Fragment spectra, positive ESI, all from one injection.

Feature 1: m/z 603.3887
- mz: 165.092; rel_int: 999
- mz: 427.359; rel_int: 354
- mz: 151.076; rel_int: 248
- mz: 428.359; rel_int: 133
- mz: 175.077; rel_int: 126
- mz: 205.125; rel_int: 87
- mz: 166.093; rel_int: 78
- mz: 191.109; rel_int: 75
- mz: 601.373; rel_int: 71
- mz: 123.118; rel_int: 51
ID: Mass differences fit C6H8O6 to 427.359. By mass alone: 123.118 C9H15+. No formula scored well. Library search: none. Elutes at 5.8 min.

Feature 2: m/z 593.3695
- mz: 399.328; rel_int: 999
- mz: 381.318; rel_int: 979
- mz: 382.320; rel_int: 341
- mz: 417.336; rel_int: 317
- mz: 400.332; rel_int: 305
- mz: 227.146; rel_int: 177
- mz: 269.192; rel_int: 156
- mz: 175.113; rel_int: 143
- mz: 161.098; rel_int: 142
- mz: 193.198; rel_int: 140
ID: Likely formula C33H52O9 ([M+H]+, ion C33H53O9+). Estimated probability 0.74. Elutes at 5.9 min.
Annotated peaks: 161.098 C11H13O+ | 175.113 C12H15O+ | 193.198 C14H25+ | 227.146 C16H19O+ | 269.192 C19H25O+ | 381.318 C27H41O+ | 399.328 C27H43O2+ | 417.336 C27H45O3+

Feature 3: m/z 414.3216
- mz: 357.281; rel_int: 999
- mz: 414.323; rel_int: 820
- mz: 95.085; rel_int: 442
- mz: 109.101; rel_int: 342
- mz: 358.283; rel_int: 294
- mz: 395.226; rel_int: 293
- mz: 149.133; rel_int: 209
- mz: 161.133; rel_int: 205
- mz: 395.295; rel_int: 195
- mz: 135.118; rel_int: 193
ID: Composition C23H44NO5+; not identified further. A better scan would help confirm this. Estimated probability 0.97. Elutes at 5.9 min.
Annotated peaks: 95.085 C7H11+ | 109.101 C8H13+ | 135.118 C10H15+ | 149.133 C11H17+ | 161.133 C12H17+ | 414.323 precursor

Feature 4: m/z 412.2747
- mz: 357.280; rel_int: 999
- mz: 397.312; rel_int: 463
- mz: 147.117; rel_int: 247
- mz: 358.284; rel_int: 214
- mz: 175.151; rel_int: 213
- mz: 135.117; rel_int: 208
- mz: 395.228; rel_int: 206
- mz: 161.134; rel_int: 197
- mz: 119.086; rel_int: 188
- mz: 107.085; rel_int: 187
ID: By mass alone: 161.134 C12H17+, 147.117 C11H15+. No formula scored well. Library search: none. Elutes at 6.0 min.

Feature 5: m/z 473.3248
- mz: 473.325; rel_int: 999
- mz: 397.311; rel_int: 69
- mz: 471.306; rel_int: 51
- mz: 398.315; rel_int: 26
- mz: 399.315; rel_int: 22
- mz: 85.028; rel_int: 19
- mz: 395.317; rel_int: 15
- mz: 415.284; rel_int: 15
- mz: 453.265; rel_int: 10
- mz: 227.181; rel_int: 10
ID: Best ion formula, uncertain: C27H46NaO5+. A better scan would help confirm this. Estimated probability 0.89. Elutes at 6.1 min.
Annotated peaks: 227.181 C17H23+ | 473.325 precursor
Candidates for C27H46O5 [M+Na]+, with the chance of each: 0.28 trihydroxycholestanoic acid, CC(CCCC(C)C1CCC2C3C(O)CC4CC(O)CCC4(C)C3CC(O)C12C)C(=O)O | 0.72 not listed

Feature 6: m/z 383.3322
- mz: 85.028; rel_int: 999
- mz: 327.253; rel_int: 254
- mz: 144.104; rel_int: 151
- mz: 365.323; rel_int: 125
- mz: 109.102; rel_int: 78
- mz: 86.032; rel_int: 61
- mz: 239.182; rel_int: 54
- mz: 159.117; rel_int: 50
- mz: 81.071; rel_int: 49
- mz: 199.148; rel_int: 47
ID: Mass differences fit H2O to 365.323. By mass alone: 159.117 C12H15+, 109.102 C8H13+. No formula scored well. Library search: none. Elutes at 6.1 min.

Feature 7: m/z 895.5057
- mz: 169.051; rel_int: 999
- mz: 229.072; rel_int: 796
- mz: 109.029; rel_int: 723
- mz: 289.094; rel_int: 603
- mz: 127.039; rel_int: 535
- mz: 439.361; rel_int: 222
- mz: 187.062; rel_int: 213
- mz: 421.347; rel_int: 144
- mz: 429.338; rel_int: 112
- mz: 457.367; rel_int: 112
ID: Likely formula C47H74O16 ([M+H]+, ion C47H75O16+). Estimated probability 0.79. Elutes at 6.2 min.
Annotated peaks: 109.029 C6H5O2+ | 127.039 C6H7O3+ | 169.051 C8H9O4+ | 187.062 C8H11O5+ | 229.072 C10H13O6+ | 289.094 C12H17O8+ | 421.347 C30H45O+ | 429.338 C28H45O3+ | 439.361 C30H47O2+ | 457.367 C30H49O3+

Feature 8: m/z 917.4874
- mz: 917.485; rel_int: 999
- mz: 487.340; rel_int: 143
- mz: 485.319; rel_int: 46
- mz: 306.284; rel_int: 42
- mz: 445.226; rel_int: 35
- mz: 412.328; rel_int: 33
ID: Likely formula C47H74O16 ([M+Na]+, ion C47H74NaO16+). Another ion of the same compound would help confirm this. Estimated probability 0.75. Elutes at 6.2 min.

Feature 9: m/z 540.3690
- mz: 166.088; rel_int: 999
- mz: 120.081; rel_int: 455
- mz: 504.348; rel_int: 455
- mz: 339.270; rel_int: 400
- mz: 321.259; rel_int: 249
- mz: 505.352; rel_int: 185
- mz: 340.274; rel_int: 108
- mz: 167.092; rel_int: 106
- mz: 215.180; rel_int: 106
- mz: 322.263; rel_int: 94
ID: Likely Phe-DCA, CC(CCC(=O)NC(Cc1ccccc1)C(=O)O)C1CCC2C3CCC4CC(O)CCC4(C)C3CC(O)C12C (C33H49NO5, [M+H]+). Estimated probability 0.73. Elutes at 6.3 min.
Annotated peaks: 120.081 C8H10N+ phenylalanine immonium | 166.088 C9H12NO2+ | 215.180 C16H23+ | 321.259 C24H33+ | 339.270 C24H35O+ | 504.348 C33H46NO3+ loss of 2 H2O
Candidates for C33H49NO5 [M+H]+, with the chance of each: 0.73 Phe-DCA, CC(CCC(=O)NC(Cc1ccccc1)C(=O)O)C1CCC2C3CCC4CC(O)CCC4(C)C3CC(O)C12C | 0.04 Phenylalanine conjugated chenodeoxycholic acid, CC(CCC(=O)NC(Cc1ccccc1)C(=O)O)C1CCC2C3C(O)CC4CC(O)CCC4(C)C3CCC12C | 0.23 not listed

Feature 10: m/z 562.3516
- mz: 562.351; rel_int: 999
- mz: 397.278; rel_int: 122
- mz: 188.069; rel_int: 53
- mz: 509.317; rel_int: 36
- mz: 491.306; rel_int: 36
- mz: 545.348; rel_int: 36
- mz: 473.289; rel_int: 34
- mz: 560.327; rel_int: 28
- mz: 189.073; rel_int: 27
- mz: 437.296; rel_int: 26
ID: [M+Na]+ of C33H49NO5; a weak lead is Phe-DCA, CC(CCC(=O)NC(Cc1ccccc1)C(=O)O)C1CCC2C3CCC4CC(O)CCC4(C)C3CC(O)C12C or something close to it. Estimated probability 0.61. Elutes at 6.3 min.
Annotated peaks: 188.069 C9H11NNaO2+ | 189.073 C6H14NaO5+ | 397.278 C26H37O3+ | 562.351 precursor
Candidates for C33H49NO5 [M+Na]+, with the chance of each: 0.43 Phe-DCA, CC(CCC(=O)NC(Cc1ccccc1)C(=O)O)C1CCC2C3CCC4CC(O)CCC4(C)C3CC(O)C12C | 0.04 Phenylalanine conjugated chenodeoxycholic acid, CC(CCC(=O)NC(Cc1ccccc1)C(=O)O)C1CCC2C3C(O)CC4CC(O)CCC4(C)C3CCC12C | 0.53 not listed

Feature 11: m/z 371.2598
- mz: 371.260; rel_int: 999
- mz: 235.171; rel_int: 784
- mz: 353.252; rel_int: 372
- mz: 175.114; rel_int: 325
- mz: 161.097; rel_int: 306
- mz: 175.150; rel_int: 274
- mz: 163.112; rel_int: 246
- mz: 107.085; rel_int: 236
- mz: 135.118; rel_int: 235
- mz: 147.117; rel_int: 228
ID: Likely 3-oxochola-4,6-dien-24-oate, CC(CCC(=O)O)C1CCC2C3C=CC4=CC(=O)CCC4(C)C3CCC12C (C24H34O3, [M+H]+). Estimated probability 0.83. Elutes at 6.4 min.
Annotated peaks: 107.085 C8H11+ | 135.118 C10H15+ | 147.117 C11H15+ | 161.097 C11H13O+ | 163.112 C11H15O+ | 175.114 C12H15O+ | 175.150 C13H19+ | 235.171 C15H23O2+ | 353.252 C24H33O2+ loss of H2O | 371.260 precursor
Candidates for C24H34O3 [M+H]+, with the chance of each: 0.83 3-oxochola-4,6-dien-24-oate, CC(CCC(=O)O)C1CCC2C3C=CC4=CC(=O)CCC4(C)C3CCC12C | 0.03 C=CCC1CC2=CC(=O)CCC2(C)C2CCC3(C)C(CC(=O)O)CCC3C12 | 0.14 not listed

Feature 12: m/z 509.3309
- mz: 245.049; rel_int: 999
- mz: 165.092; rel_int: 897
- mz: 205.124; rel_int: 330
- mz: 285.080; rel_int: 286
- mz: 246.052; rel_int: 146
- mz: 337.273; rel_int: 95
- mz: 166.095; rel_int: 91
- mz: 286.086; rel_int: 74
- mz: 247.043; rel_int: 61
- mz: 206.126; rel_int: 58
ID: Likely formula C29H48O5S ([M+H]+, ion C29H49O5S+). Estimated probability 0.87. Elutes at 6.5 min.
Annotated peaks: 165.092 C10H13O2+ | 205.124 C13H17O2+ | 245.049 C10H13O5S+ | 247.043 C13H11O3S+ | 285.080 C13H17O5S+ | 337.273 C21H37O3+
Candidates for C29H48O5S [M+H]+, with the chance of each: 0.10 Cc1c(C)c2c(c(C)c1OS(=O)(=O)O)CCC(C)(C=CCC(C)CCCC(C)CCCC(C)C)O2 (in silico) | 0.90 not listed

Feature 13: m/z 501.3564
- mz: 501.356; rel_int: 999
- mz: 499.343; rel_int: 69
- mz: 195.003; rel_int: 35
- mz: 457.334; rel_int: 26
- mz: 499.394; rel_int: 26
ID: Composition C29H50NaO5+; not identified further. Another ion of the same compound would help confirm this. Elutes at 6.7 min.

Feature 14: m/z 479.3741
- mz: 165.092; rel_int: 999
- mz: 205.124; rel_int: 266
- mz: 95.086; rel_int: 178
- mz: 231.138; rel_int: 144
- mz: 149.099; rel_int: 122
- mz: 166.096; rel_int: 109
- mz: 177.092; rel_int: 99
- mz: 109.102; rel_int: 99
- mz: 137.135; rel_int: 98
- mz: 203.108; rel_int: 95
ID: [M+H]+ of C29H50O5; a weak lead is Cc1c(C)c2c(c(C)c1O)CCC(C)(CCCC(C)CCCC(C)(O)CCC(O)C(C)(C)O)O2 or something close to it. Estimated probability 0.50. Elutes at 6.7 min.
Annotated peaks: 95.086 C7H11+ | 109.102 C8H13+ | 165.092 C10H13O2+ | 177.092 C11H13O2+ | 203.108 C13H15O2+ | 205.124 C13H17O2+ | 231.138 C15H19O2+
Candidates for C29H50O5 [M+H]+, with the chance of each: 0.05 Cc1c(C)c2c(c(C)c1O)CCC(C)(CCCC(C)CCCC(C)(O)CCC(O)C(C)(C)O)O2 | 0.05 CCC(O)C(O)CCC(C)(O)CCCC(C)CCCC1(C)CCc2c(C)c(O)c(C)c(C)c2O1 | 0.04 Cc1c(C)c2c(c(C)c1O)CCC(C)(CCCC(CO)CCCC(CO)CCCC(C)CO)O2 | 0.86 not listed

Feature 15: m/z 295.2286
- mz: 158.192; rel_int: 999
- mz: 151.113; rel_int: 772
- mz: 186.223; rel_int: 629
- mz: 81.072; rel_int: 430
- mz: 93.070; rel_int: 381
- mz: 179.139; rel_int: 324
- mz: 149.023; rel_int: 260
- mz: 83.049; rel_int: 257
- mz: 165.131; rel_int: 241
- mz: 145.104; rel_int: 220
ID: Composition C18H31O3+; not identified further. A better scan would help confirm this. Some main peaks are unassigned, so the spectrum may be mixed. Elutes at 6.7 min.

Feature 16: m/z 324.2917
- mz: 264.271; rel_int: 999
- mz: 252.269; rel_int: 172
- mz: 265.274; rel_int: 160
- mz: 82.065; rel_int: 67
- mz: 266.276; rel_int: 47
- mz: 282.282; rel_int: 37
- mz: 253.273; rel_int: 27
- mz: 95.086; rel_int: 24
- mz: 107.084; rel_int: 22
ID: Probably Cer 20:1;O2, C20H39NO3, as [M+H-H2O]+. Estimated probability 0.74. Elutes at 7.0 min.
Annotated peaks: 82.065 C5H8N+ | 252.269 C17H34N+ loss of C3H4O2 | 264.271 C18H34N+ loss of C2H4O2

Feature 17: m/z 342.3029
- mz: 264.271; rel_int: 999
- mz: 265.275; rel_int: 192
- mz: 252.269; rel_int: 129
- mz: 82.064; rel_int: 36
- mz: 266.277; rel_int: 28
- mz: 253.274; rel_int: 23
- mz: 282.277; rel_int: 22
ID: Probably Cer 20:1;O2, C20H39NO3, as [M+H]+. Estimated probability 0.79. Elutes at 7.0 min.
Annotated peaks: 252.269 C17H34N+ loss of C3H6O3 | 264.271 C18H34N+ loss of C2H6O3

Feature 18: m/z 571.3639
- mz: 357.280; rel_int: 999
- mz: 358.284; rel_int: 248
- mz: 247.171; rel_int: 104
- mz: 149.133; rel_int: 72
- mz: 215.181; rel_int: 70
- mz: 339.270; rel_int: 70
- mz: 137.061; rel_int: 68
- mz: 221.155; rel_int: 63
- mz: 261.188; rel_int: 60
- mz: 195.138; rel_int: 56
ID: Best ion formula, uncertain: C34H51O7+. Estimated probability 0.67. Elutes at 7.2 min.
Annotated peaks: 137.061 C8H9O2+ | 149.133 C11H17+ | 195.138 C12H19O2+ | 215.181 C16H23+ | 221.155 C14H21O2+ | 247.171 C16H23O2+ | 261.188 C17H25O2+ | 339.270 C24H35O+ | 357.280 C24H37O2+

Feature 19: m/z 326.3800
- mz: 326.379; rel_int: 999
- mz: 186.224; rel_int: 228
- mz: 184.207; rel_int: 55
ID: [M]+ of C22H48N; probably Didecyl-dimethylammonium, CCCCCCCCCC[N+](C)(C)CCCCCCCCCC or a near isomer. A better scan would help confirm this. Estimated probability 0.71. Elutes at 7.3 min.
Annotated peaks: 184.207 C12H26N+ | 186.224 C12H28N+ | 326.379 precursor
Candidates for C22H48N [M]+, with the chance of each: 0.71 Didecyl-dimethylammonium, CCCCCCCCCC[N+](C)(C)CCCCCCCCCC | 0.29 not listed

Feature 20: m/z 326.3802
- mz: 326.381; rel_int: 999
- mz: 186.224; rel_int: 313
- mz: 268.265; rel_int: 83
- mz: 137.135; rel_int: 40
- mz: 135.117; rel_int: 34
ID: [M]+ of C22H48N; probably Didecyl-dimethylammonium, CCCCCCCCCC[N+](C)(C)CCCCCCCCCC or a near isomer. Estimated probability 0.77. Elutes at 7.3 min.
Annotated peaks: 186.224 C12H28N+ | 326.381 precursor
Candidates for C22H48N [M]+, with the chance of each: 0.77 Didecyl-dimethylammonium, CCCCCCCCCC[N+](C)(C)CCCCCCCCCC | 0.23 not listed

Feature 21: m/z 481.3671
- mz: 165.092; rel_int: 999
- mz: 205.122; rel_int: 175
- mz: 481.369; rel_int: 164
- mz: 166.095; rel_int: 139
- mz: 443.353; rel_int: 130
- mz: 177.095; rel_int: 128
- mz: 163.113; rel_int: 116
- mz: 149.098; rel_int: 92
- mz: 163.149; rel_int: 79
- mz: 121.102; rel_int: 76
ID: No formula scored well. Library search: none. Elutes at 7.3 min.

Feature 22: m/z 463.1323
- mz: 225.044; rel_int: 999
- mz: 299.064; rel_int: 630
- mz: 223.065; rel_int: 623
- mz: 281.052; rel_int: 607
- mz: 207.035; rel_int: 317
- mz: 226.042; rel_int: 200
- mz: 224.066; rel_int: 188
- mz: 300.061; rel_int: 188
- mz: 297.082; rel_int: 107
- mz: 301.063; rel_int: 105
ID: No formula scored well. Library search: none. Elutes at 7.8 min.

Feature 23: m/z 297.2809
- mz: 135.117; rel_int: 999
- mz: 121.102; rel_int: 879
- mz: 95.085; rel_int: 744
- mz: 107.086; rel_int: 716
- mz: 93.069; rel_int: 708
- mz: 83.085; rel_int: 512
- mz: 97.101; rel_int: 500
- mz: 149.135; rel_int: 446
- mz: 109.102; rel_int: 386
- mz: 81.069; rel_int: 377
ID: Likely formula C19H36O2 ([M+H]+, ion C19H37O2+). Estimated probability 0.83. Elutes at 8.1 min.
Annotated peaks: 81.069 C6H9+ | 83.085 C6H11+ | 93.069 C7H9+ | 95.085 C7H11+ | 97.101 C7H13+ | 107.086 C8H11+ | 109.102 C8H13+ | 121.102 C9H13+ | 135.117 C10H15+ | 149.135 C11H17+

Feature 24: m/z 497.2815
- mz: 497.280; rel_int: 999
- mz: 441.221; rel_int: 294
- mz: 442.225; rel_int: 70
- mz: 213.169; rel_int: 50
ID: Tentatively bis(2,4-ditert-butylphenyl) hydrogen phosphate, CC(C)(C)c1ccc(OP(=O)(O)Oc2ccc(C(C)(C)C)cc2C(C)(C)C)c(C(C)(C)C)c1 (C28H43O4P, [M+Na]+). Another ion of the same compound would help confirm this. Estimated probability 0.54. Elutes at 8.2 min.
Annotated peaks: 441.221 C24H35NaO4P+ loss of C4H8 | 497.280 precursor

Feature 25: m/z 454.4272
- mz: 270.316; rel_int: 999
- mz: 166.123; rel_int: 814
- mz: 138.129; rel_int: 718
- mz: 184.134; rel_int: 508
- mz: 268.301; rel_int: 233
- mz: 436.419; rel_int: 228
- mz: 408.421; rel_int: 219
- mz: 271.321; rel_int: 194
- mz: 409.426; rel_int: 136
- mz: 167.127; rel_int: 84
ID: [M+H]+ of C28H55NO3; a weak lead is 10-(octadecylamino)-10-oxodecanoic acid, CCCCCCCCCCCCCCCCCCNC(=O)CCCCCCCCC(=O)O or something close to it. Estimated probability 0.69. Elutes at 9.2 min.
Annotated peaks: 138.129 C9H16N+ | 166.123 C10H16NO+ | 184.134 C10H18NO2+ | 268.301 C18H38N+ | 270.316 C18H40N+ | 408.421 C27H54NO+ loss of CH2O2 | 436.419 C28H54NO2+ loss of H2O
Candidates for C28H55NO3 [M+H]+, with the chance of each: 0.69 10-(octadecylamino)-10-oxodecanoic acid, CCCCCCCCCCCCCCCCCCNC(=O)CCCCCCCCC(=O)O | 0.31 not listed

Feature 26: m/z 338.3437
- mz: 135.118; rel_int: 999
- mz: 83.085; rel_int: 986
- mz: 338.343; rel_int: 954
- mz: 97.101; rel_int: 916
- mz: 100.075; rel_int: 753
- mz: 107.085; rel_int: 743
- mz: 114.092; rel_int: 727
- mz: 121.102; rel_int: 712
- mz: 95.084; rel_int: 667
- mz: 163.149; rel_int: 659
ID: Likely formula C22H43NO ([M+H]+, ion C22H44NO+). Class: Fatty Acyls. Estimated probability 0.96. Elutes at 9.2 min.
Annotated peaks: 83.085 C6H11+ | 97.101 C7H13+ | 100.075 C5H10NO+ | 107.085 C8H11+ | 114.092 C6H12NO+ | 121.102 C9H13+ | 135.118 C10H15+ | 163.149 C12H19+ | 338.343 precursor

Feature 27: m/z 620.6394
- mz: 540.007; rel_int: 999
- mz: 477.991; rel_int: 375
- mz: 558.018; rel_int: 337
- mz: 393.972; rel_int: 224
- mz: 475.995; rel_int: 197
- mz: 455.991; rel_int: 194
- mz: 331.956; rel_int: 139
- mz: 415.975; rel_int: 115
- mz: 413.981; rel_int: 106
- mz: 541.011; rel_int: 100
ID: Likely inorganic or metal-containing ion. Estimated probability 0.80. Elutes at 9.6 min.

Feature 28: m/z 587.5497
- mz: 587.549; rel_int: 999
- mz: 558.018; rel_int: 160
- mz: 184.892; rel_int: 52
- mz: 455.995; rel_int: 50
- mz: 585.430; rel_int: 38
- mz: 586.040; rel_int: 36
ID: Composition C36H72N2NaO2+; not identified further. Another ion of the same compound would help confirm this. Elutes at 9.6 min.

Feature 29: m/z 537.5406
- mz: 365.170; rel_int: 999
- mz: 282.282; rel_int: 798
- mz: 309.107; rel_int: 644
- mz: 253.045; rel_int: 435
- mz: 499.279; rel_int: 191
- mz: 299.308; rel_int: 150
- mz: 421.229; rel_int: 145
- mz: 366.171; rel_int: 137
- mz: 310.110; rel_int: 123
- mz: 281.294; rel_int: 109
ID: Composition C34H69N2O2+; not identified further. Some main peaks are unassigned, so the spectrum may be mixed. Elutes at 9.7 min.

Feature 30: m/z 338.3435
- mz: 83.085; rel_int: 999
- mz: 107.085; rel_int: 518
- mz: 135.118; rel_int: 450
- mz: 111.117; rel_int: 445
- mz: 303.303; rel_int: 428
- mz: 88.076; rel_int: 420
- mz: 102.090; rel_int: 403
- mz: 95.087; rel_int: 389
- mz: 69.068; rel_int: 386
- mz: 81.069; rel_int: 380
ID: A weak lead: FA 22:1 amide, C22H43NO, [M+H]+. Estimated probability 0.53. Elutes at 9.7 min.
Annotated peaks: 81.069 C6H9+ | 83.085 C6H11+ | 88.076 C4H10NO+ | 95.087 C7H11+ | 102.090 C5H12NO+ | 107.085 C8H11+ | 111.117 C8H15+ | 135.118 C10H15+ | 303.303 C22H39+ loss of H2O + NH3

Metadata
Sample origin: Acinonyx jubatus
Acquired on: maXis
Health: healthy
Material: feces
Dataset: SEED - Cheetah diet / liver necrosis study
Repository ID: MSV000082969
